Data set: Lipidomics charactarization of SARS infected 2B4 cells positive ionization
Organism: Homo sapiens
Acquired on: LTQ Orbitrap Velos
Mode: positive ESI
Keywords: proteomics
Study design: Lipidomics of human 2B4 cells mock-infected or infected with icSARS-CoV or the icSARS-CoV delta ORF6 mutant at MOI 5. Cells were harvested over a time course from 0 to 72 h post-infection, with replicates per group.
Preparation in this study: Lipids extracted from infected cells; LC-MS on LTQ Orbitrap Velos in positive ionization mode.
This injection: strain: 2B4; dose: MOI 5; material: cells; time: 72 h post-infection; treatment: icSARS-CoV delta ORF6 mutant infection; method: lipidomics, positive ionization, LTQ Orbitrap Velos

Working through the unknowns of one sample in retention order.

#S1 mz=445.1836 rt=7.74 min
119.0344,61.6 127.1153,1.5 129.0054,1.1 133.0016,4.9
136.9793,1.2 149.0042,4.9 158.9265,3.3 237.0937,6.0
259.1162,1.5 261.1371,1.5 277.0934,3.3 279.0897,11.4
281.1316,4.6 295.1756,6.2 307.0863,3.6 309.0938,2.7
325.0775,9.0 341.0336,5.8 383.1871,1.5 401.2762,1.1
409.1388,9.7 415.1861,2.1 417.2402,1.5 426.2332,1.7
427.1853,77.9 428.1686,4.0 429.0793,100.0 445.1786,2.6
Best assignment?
Composition C24H29O8+; not identified further. A better scan would help confirm this. Some main peaks are unassigned, so the spectrum may be mixed.

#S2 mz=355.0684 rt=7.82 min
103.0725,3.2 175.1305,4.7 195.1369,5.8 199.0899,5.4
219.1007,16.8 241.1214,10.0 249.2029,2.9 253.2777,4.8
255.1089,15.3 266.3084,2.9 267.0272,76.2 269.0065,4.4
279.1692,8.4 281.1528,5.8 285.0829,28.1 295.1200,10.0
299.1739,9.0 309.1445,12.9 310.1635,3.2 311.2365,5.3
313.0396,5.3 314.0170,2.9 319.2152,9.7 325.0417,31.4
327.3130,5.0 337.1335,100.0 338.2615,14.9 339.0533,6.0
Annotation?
Reads as siloxane background ion. A better scan would help confirm this.

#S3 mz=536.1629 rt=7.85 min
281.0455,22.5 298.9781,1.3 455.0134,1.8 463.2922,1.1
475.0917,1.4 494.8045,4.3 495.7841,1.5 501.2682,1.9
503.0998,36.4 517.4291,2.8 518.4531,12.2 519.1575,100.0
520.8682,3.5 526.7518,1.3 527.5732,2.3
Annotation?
Reads as siloxane background ion. A better scan would help confirm this.
